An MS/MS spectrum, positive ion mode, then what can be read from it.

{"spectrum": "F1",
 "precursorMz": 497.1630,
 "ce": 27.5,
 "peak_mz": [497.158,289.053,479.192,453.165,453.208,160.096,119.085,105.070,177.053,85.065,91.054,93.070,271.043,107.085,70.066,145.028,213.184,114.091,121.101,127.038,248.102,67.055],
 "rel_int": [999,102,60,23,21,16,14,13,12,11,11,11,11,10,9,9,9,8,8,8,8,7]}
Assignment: Small ions: 121.101 C9H13+, 107.085 C8H11+, 105.070 C8H9+, 93.070 C7H9+, 91.054 C7H7+, 85.065 C5H9O+, 70.066 C4H8N+.

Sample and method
Study organism: Amorpha fruticosa
MS platform: Q Exactive
Project: Reference metabolome of Amorpha fruticosa, several tissues, redundant spectra removed
